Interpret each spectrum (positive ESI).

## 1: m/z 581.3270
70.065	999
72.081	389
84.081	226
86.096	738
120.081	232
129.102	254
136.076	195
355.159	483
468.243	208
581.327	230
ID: Ion C25H46N6NaO8+, likely [M+Na]+ of C25H46N6O8; structure open. Another ion of the same compound would help confirm this. RT = 2.8 min.
Peaks: 581.327 precursor; 468.243 C19H35N5NaO7+ loss of C6H11NO; 136.076 C8H10NO+; 129.102 C6H13N2O+; 120.081 C8H10N+; 86.096 C5H12N+; 84.081 C5H10N+; 72.081 C4H10N+; 70.065 C4H8N+

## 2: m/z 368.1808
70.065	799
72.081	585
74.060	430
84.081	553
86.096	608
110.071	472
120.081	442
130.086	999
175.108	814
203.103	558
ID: [M+H]+ of C17H25N3O6; a weak lead is Thr-Thr-Phe, CC(O)C(N)C(=O)NC(C(=O)NC(Cc1ccccc1)C(=O)O)C(C)O or something close to it. Class: Polypeptides. RT = 1.8 min.
Peaks: 203.103 C8H15N2O4+ loss of C9H11NO2; 175.108 C7H15N2O3+ loss of C10H11NO3; 130.086 C6H12NO2+; 120.081 C8H10N+; 110.071 C5H8N3+; 86.096 C5H12N+; 84.081 C5H10N+; 74.060 C3H8NO+; 72.081 C4H10N+; 70.065 C4H8N+
Candidates for C17H25N3O6 [M+H]+, with the chance of each: Thr-Thr-Phe, CC(O)C(N)C(=O)NC(C(=O)NC(Cc1ccccc1)C(=O)O)C(C)O (0.67); other (0.33)

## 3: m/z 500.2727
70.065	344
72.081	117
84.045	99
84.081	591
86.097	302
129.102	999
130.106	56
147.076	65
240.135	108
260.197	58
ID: Best ion formula, uncertain: C22H38N5O8+. RT = 1.3 min.
Peaks: 260.197 C12H26N3O3+; 240.135 C11H18N3O3+; 147.076 C5H11N2O3+; 129.102 C6H13N2O+; 86.097 C5H12N+; 84.081 C5H10N+; 84.045 C4H6NO+; 72.081 C4H10N+; 70.065 C4H8N+

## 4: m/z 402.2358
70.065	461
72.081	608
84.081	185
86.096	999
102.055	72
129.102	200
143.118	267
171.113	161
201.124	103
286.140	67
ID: Ion C17H32N5O6+, likely [M+H]+ of C17H31N5O6; structure open. This scan alone may not settle the call. RT = 1.5 min.
Peaks: 286.140 C12H20N3O5+ loss of C5H12N2O; 201.124 C9H17N2O3+; 171.113 C8H15N2O2+; 143.118 C7H15N2O+; 129.102 C6H13N2O+; 102.055 C4H8NO2+; 86.096 C5H12N+; 84.081 C5H10N+; 72.081 C4H10N+; 70.065 C4H8N+

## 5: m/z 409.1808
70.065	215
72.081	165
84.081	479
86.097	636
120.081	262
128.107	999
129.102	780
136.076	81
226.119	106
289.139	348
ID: Best ion formula, uncertain: C16H29N2O10+. RT = 0.7 min.
Peaks: 289.139 C12H21N2O6+ loss of C4H8O4; 136.076 C8H10NO+; 129.102 C6H13N2O+; 128.107 C7H14NO+; 120.081 C8H10N+; 86.097 C5H12N+; 84.081 C5H10N+; 72.081 C4H10N+; 70.065 C4H8N+
Candidates for C16H28N2O10 [M+H]+, with the chance of each: N-(1-deoxyfructos-1-yl)-isoleucyl-aspartate, CCC(C)C(NCC1(O)OCC(O)C(O)C1O)C(=O)NC(CC(=O)O)C(=O)O (0.22); other (0.78)

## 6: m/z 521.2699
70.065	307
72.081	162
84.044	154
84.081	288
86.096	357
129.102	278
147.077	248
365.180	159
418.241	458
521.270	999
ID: By mass alone: 147.077 C5H11N2O3+, 129.102 C6H13N2O+, 86.096 C5H12N+, 84.081 C5H10N+, 84.044 C4H6NO+, 72.081 C4H10N+, 70.065 C4H8N+. Often a marker: 86.096 (leucine or isoleucine immonium), 84.081 (lysine or pipecolate immonium), 84.044 (glutamate or glutamine fragment); isomers are possible. RT = 1.1 min

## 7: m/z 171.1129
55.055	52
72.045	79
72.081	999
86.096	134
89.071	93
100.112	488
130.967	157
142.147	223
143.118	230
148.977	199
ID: Ion C8H15N2O2+, likely [M+H]+ of C8H14N2O2; structure open. Class: Carboxylic acids and derivatives. RT = 2.1 min.
Peaks: 143.118 C7H15N2O+ loss of CO; 100.112 C6H14N+ loss of C2HNO2; 89.071 C3H9N2O+ loss of C5H6O; 86.096 C5H12N+ loss of C3H3NO2; 72.081 C4H10N+ loss of C4H5NO2; 72.045 C3H6NO+ loss of C5H9NO; 55.055 C4H7+ loss of C4H8N2O2
Candidates for C8H14N2O2 [M+H]+, with the chance of each: 2-methyl-5-propan-2-yl-2,5-dihydropyrazine-3,6-diol, CC1N=C(O)C(C(C)C)N=C1O (0.24); 3-methyl-6-propylpiperazine-2,5-dione, CCCC1NC(=O)C(C)NC1=O (0.07); 2-(2-hydroxyethyl)-4-propyl-1,4-dihydroimidazol-5-one, CCCC1N=C(CCO)NC1=O (0.03); other (0.66)

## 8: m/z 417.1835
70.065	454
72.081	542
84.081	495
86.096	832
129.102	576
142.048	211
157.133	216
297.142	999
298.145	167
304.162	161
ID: Best ion formula, uncertain: C16H30N2NaO9+. RT = 1.4 min.
Peaks: 297.142 C12H22N2NaO5+ loss of C4H8O4; 157.133 C8H17N2O+; 142.048 C4H9NNaO3+; 129.102 C6H13N2O+; 86.096 C5H12N+; 84.081 C5H10N+; 72.081 C4H10N+; 70.065 C4H8N+

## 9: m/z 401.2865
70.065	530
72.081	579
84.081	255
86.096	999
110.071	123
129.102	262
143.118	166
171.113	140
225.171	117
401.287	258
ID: [M+H]+ of C18H36N6O4; a weak lead is Arg-Ile-Leu, CCC(C)C(NC(=O)C(N)CCCN=C(N)N)C(=O)NC(CC(C)C)C(=O)O or something close to it. RT = 1.4 min.
Peaks: 401.287 precursor; 225.171 C11H21N4O+ loss of C7H16N2O3; 171.113 C8H15N2O2+; 143.118 C7H15N2O+; 129.102 C6H13N2O+; 110.071 C5H8N3+; 86.096 C5H12N+; 84.081 C5H10N+; 72.081 C4H10N+; 70.065 C4H8N+

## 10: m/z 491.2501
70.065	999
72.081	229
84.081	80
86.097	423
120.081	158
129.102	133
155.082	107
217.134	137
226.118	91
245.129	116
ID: Best ion formula, uncertain: C24H35N4O7+. RT = 2.6 min.
Peaks: 245.129 C14H17N2O2+; 226.118 C10H16N3O3+; 217.134 C13H17N2O+; 155.082 C7H11N2O2+; 129.102 C6H13N2O+; 120.081 C8H10N+; 86.097 C5H12N+; 84.081 C5H10N+; 72.081 C4H10N+; 70.065 C4H8N+

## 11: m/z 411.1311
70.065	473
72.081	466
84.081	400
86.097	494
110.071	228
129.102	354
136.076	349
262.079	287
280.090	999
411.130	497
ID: Best ion formula, uncertain: C15H24N4NaO6S+. RT = 1.2 min.
Peaks: 411.130 precursor; 280.090 C10H15N3NaO5+ loss of C5H9NOS; 262.079 C10H13N3NaO4+ loss of C5H11NO2S; 136.076 C8H10NO+; 129.102 C6H13N2O+; 110.071 C5H8N3+; 86.097 C5H12N+; 84.081 C5H10N+; 72.081 C4H10N+; 70.065 C4H8N+
Candidates for C15H24N4O6S [M+Na]+, with the chance of each: CSCCC(NC(=O)C(CCC(N)=O)NC(=O)C1CCC(=O)N1)C(=O)O (in silico) (0.16); other (0.84)

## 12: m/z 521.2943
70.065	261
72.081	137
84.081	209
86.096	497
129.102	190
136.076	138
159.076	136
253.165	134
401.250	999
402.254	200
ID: By mass alone: 159.076 C6H11N2O3+, 136.076 C8H10NO+, 129.102 C6H13N2O+, 86.096 C5H12N+, 84.081 C5H10N+, 72.081 C4H10N+, 70.065 C4H8N+. Often a marker: 86.096 (leucine or isoleucine immonium), 84.081 (lysine or pipecolate immonium), 70.065 (proline immonium); isomers are possible. RT = 0.8 min

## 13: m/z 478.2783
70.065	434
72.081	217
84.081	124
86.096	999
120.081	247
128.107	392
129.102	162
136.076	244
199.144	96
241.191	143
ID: By mass alone: 136.076 C8H10NO+, 129.102 C6H13N2O+, 128.107 C7H14NO+, 120.081 C8H10N+, 86.096 C5H12N+, 84.081 C5H10N+, 72.081 C4H10N+, 70.065 C4H8N+. Often a marker: 136.076 (tyrosine immonium), 120.081 (phenylalanine immonium), 86.096 (leucine or isoleucine immonium); isomers are possible. RT = 2.8 min

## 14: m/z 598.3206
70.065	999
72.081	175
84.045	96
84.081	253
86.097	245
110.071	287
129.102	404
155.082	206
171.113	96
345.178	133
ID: Best ion formula, uncertain: C26H44N7O9+. The call may need more than this one scan. RT = 2.1 min.
Peaks: 345.178 C14H25N4O6+; 171.113 C8H15N2O2+; 155.082 C7H11N2O2+; 129.102 C6H13N2O+; 110.071 C5H8N3+; 86.097 C5H12N+; 84.081 C5H10N+; 84.045 C4H6NO+; 72.081 C4H10N+; 70.065 C4H8N+

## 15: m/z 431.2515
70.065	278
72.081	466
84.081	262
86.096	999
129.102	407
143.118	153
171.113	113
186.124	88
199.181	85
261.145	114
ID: [M+H]+ of C19H34N4O7; a weak lead is CCC(C)C(N)C(=O)NC(C)C(=O)NC(C(=O)NC(CCC(=O)O)C(=O)O)C(C)C or something close to it. RT = 1.8 min.
Peaks: 261.145 C11H21N2O5+ loss of C8H14N2O2; 199.181 C11H23N2O+; 186.124 C8H16N3O2+; 171.113 C8H15N2O2+; 143.118 C7H15N2O+; 129.102 C6H13N2O+; 86.096 C5H12N+; 84.081 C5H10N+; 72.081 C4H10N+; 70.065 C4H8N+

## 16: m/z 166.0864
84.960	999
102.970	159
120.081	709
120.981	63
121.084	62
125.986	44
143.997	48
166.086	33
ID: Composition C9H12NO2+; not identified further. This scan alone may not settle the call. Some main peaks are unassigned, so the spectrum may be mixed. RT = 2.8 min

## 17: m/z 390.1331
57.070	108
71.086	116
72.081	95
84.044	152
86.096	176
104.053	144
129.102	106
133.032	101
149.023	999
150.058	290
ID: [M+H-H2O]+ of C15H25N3O8S; a weak lead is Glu-Glu-Met, CSCCC(NC(=O)C(CCC(=O)O)NC(=O)C(N)CCC(=O)O)C(=O)O or something close to it. RT = 1.6 min.
Peaks: 150.058 C5H12NO2S+; 149.023 C8H5O3+; 133.032 C5H9O2S+; 129.102 C6H13N2O+; 104.053 C4H10NS+; 86.096 C5H12N+; 84.044 C4H6NO+; 72.081 C4H10N+; 71.086 C5H11+; 57.070 C4H9+
Candidates, with the chance of each: Glu-Glu-Met, CSCCC(NC(=O)C(CCC(=O)O)NC(=O)C(N)CCC(=O)O)C(=O)O as [M+H-H2O]+ (0.16); CSCCC(NC(=O)C(CCC(=O)O)NC(=O)C1CCC(=O)N1)C(=O)O as [M+H]+ (in silico) (0.03); other (0.81)

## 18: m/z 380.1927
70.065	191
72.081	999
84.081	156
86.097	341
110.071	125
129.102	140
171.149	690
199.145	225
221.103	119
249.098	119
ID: Best ion formula, uncertain: C17H26N5O5+. RT = 2.0 min.
Peaks: 249.098 C11H13N4O3+ loss of C6H13NO2; 221.103 C10H13N4O2+ loss of C7H13NO3; 199.145 C10H19N2O2+ loss of C7H7N3O3; 171.149 C9H19N2O+; 129.102 C6H13N2O+; 110.071 C5H8N3+; 86.097 C5H12N+; 84.081 C5H10N+; 72.081 C4H10N+; 70.065 C4H8N+

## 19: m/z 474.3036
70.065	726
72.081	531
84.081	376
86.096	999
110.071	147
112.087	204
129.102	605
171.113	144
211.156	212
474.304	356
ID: Best ion formula, uncertain: C20H40N7O6+. RT = 1.8 min.
Peaks: 474.304 precursor; 211.156 C10H19N4O+; 171.113 C8H15N2O2+; 129.102 C6H13N2O+; 112.087 C5H10N3+; 110.071 C5H8N3+; 86.096 C5H12N+; 84.081 C5H10N+; 72.081 C4H10N+; 70.065 C4H8N+

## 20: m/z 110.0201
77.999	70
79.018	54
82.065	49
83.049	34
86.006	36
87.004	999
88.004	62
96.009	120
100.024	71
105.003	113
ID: Reads as magnesium adduct ion (MgC2H4N3O+). RT = 1.8 min

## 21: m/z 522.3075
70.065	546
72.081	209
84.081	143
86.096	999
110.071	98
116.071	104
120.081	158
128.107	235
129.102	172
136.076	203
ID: By mass alone: 136.076 C8H10NO+, 129.102 C6H13N2O+, 128.107 C7H14NO+, 120.081 C8H10N+, 116.071 C5H10NO2+, 110.071 C5H8N3+, 86.096 C5H12N+, 84.081 C5H10N+, 72.081 C4H10N+, 70.065 C4H8N+. Often a marker: 136.076 (tyrosine immonium), 120.081 (phenylalanine immonium), 86.096 (leucine or isoleucine immonium); isomers are possible. Candidate ion formulas, none certain: C29H40N5O4+, score 0.24. RT = 2.8 min

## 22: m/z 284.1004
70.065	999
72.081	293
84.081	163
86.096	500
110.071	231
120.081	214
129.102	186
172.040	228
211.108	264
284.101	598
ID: Best ion formula, uncertain: C10H19KN3O4+. RT = 1.2 min.
Peaks: 284.101 precursor; 211.108 C10H15N2O3+ loss of H4KNO; 172.040 C8H9KN2+•; 129.102 C6H13N2O+ loss of C4H6KNO3; 120.081 C8H10N+ loss of C2H9KN2O4; 110.071 C5H8N3+ loss of C5H11KO4; 86.096 C5H12N+ loss of C5H7KN2O4; 84.081 C5H10N+; 72.081 C4H10N+; 70.065 C4H8N+

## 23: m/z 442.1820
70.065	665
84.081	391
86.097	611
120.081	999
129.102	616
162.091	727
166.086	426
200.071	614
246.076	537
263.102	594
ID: Ion C19H28N3O9+, likely [M+H]+ of C19H27N3O9; structure open. Class: Carboxylic acids and derivatives. RT = 1.7 min.
Peaks: 263.102 C13H15N2O4+ loss of C6H13NO5; 246.076 C13H12NO4+ loss of C6H16N2O5; 200.071 C12H10NO2+; 166.086 C9H12NO2+; 162.091 C10H12NO+; 129.102 C6H13N2O+; 120.081 C8H10N+; 86.097 C5H12N+; 84.081 C5H10N+; 70.065 C4H8N+
Candidates for C19H27N3O9 [M+H]+, with the chance of each: NC(CC(=O)NC1OC(CO)C(O)C(O)C1O)C(=O)NC(Cc1ccccc1)C(=O)O (in silico) (0.10); NC(=O)CC(N)C(=O)NC(Cc1ccccc1)C(=O)OC1OC(CO)C(O)C(O)C1O (in silico) (0.03); other (0.87)

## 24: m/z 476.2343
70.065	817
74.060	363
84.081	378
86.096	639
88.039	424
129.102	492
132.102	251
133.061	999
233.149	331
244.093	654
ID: Ion C19H34N5O9+, likely [M+H]+ of C19H33N5O9; structure open. RT = 1.1 min.
Peaks: 244.093 C9H14N3O5+; 233.149 C10H21N2O4+; 133.061 C4H9N2O3+; 132.102 C6H14NO2+; 129.102 C6H13N2O+; 88.039 C3H6NO2+; 86.096 C5H12N+; 84.081 C5H10N+; 74.060 C3H8NO+; 70.065 C4H8N+

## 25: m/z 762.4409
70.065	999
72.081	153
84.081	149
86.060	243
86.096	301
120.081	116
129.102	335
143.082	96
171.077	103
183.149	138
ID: Best ion formula, uncertain: C37H60N7O10+. RT = 2.5 min.
Peaks: 183.149 C10H19N2O+; 171.077 C7H11N2O3+; 143.082 C6H11N2O2+; 129.102 C6H13N2O+; 120.081 C8H10N+; 86.096 C5H12N+; 86.060 C4H8NO+; 84.081 C5H10N+; 72.081 C4H10N+; 70.065 C4H8N+

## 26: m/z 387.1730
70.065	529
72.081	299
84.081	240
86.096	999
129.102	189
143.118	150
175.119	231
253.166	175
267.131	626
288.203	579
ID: Ion C15H28N2NaO8+, likely [M+Na]+ of C15H28N2O8; structure open. Class: Carboxylic acids and derivatives. Another ion of the same compound would help confirm this. RT = 1.1 min.
Peaks: 267.131 C11H20N2NaO4+ loss of C4H8O4; 253.166 C11H25O6+ loss of C4H3N2NaO2; 143.118 C7H15N2O+; 129.102 C6H13N2O+; 86.096 C5H12N+; 84.081 C5H10N+; 72.081 C4H10N+; 70.065 C4H8N+

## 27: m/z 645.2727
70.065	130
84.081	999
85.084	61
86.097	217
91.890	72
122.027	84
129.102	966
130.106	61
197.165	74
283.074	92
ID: Best ion formula, uncertain: C27H45N6O8S2+. RT = 1.5 min.
Peaks: 197.165 C11H21N2O+; 129.102 C6H13N2O+; 122.027 C3H8NO2S+; 86.097 C5H12N+; 84.081 C5H10N+; 70.065 C4H8N+
Candidates for C27H44N6O8S2 [M+H]+, with the chance of each: CCC(C)C(NC(=O)C(N)CCCCN)C(=O)NC(Cc1ccc(O)cc1)C(=O)NC(CSSCC(N)C(=O)O)C(=O)O (in silico) (0.07); CC(C)CC(NC(=O)C(N)CCCCN)C(=O)NC(Cc1ccc(O)cc1)C(=O)NC(CSSCC(N)C(=O)O)C(=O)O (in silico) (0.04); other (0.89)

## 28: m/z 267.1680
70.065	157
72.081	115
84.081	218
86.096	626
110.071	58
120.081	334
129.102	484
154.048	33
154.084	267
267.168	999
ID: [M+Na]+ of C12H24N2O3; a weak lead is Leucylleucine, CC(C)CC(N)C(=O)NC(CC(C)C)C(=O)O or something close to it. Class: Carboxylic acids and derivatives. RT = 2.3 min.
Peaks: 267.168 precursor; 154.084 C6H13NNaO2+ loss of C6H11NO; 154.048 C5H9NNaO3+ loss of C7H15N; 129.102 C6H13N2O+ loss of C6H11NaO2; 120.081 C8H10N+ loss of C4H14NNaO3; 86.096 C5H12N+ loss of C7H12NNaO3; 84.081 C5H10N+ loss of C7H14NNaO3; 72.081 C4H10N+ loss of C8H14NNaO3; 70.065 C4H8N+ loss of C8H16NNaO3
Candidates for C12H24N2O3 [M+Na]+, with the chance of each: Isoleucylisoleucine, CCC(C)C(N)C(=O)NC(C(=O)O)C(C)CC (0.06); H-Ile-Leu-OH, CCC(C)C(N)C(=O)NC(CC(C)C)C(=O)O (0.04); Leucylleucine, CC(C)CC(N)C(=O)NC(CC(C)C)C(=O)O (0.04); other (0.86)

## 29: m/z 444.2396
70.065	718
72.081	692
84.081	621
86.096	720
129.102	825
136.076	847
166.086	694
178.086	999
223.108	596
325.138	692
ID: By mass alone: 136.076 C8H10NO+, 129.102 C6H13N2O+, 86.096 C5H12N+, 84.081 C5H10N+, 72.081 C4H10N+, 70.065 C4H8N+. Often a marker: 136.076 (tyrosine immonium), 86.096 (leucine or isoleucine immonium), 84.081 (lysine or pipecolate immonium); isomers are possible. RT = 0.9 min

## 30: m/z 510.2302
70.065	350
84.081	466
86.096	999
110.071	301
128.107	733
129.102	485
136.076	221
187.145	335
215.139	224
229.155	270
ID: Ion C20H36N3O12+, likely [M+H]+ of C20H35N3O12; structure open. This scan alone may not settle the call. RT = 0.8 min.
Peaks: 229.155 C11H21N2O3+; 215.139 C10H19N2O3+; 187.145 C9H19N2O2+; 136.076 C8H10NO+; 129.102 C6H13N2O+; 128.107 C7H14NO+; 110.071 C5H8N3+; 86.096 C5H12N+; 84.081 C5H10N+; 70.065 C4H8N+

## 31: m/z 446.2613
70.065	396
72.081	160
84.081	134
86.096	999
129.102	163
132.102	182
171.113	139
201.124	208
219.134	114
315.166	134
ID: Ion C19H36N5O7+, likely [M+H]+ of C19H35N5O7; structure open. RT = 2.2 min.
Peaks: 315.166 C13H23N4O5+ loss of C6H13NO2; 219.134 C9H19N2O4+; 201.124 C9H17N2O3+; 171.113 C8H15N2O2+; 132.102 C6H14NO2+; 129.102 C6H13N2O+; 86.096 C5H12N+; 84.081 C5H10N+; 72.081 C4H10N+; 70.065 C4H8N+

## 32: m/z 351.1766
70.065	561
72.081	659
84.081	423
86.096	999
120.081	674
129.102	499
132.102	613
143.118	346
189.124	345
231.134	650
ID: Ion C14H27N2O8+, likely [M+H]+ of C14H26N2O8; structure open. This scan alone may not settle the call. RT = 1.0 min.
Peaks: 231.134 C10H19N2O4+ loss of C4H8O4; 189.124 C8H17N2O3+ loss of C6H10O5; 143.118 C7H15N2O+; 132.102 C6H14NO2+; 129.102 C6H13N2O+; 120.081 C8H10N+; 86.096 C5H12N+; 84.081 C5H10N+; 72.081 C4H10N+; 70.065 C4H8N+

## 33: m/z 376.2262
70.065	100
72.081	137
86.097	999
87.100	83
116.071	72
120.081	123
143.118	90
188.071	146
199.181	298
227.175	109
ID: [M+H]+ of C17H33N3O4S; a weak lead is Leu-Ile-Met, CCC(C)C(NC(=O)C(N)CC(C)C)C(=O)NC(CCSC)C(=O)O or something close to it. RT = 2.6 min.
Peaks: 227.175 C12H23N2O2+ loss of C5H11NO2S; 199.181 C11H23N2O+ loss of C6H11NO3S; 188.071 C11H10NO2+ loss of C6H24N2O2S; 143.118 C7H15N2O+; 120.081 C8H10N+; 116.071 C5H10NO2+; 86.097 C5H12N+; 72.081 C4H10N+; 70.065 C4H8N+

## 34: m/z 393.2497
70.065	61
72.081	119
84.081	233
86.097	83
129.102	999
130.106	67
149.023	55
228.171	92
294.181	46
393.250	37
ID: [M+H]+ of C20H32N4O4; a weak lead is Val-Lys-Phe, CC(C)C(N)C(=O)NC(CCCCN)C(=O)NC(Cc1ccccc1)C(=O)O or something close to it. RT = 1.8 min.
Peaks: 393.250 precursor; 294.181 C15H24N3O3+ loss of C5H9NO; 228.171 C11H22N3O2+ loss of C9H11NO2; 149.023 C8H5O3+; 129.102 C6H13N2O+; 86.097 C5H12N+; 84.081 C5H10N+; 72.081 C4H10N+; 70.065 C4H8N+
Candidates for C20H32N4O4 [M+H]+, with the chance of each: Val-Lys-Phe, CC(C)C(N)C(=O)NC(CCCCN)C(=O)NC(Cc1ccccc1)C(=O)O (0.61); other (0.39)

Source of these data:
Species: Clostridium sordelli
Mass spectrometer: Q Exactive
Preparation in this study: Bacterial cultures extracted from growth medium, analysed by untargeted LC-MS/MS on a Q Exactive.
Material: bacterial culture
Strain: G001950115 | Paraclostridium sordellii A032
Treatment: no bile acids (control)
Time: 0 h
Study: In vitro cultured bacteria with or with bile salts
Tags: Bile acids, Mono-culture
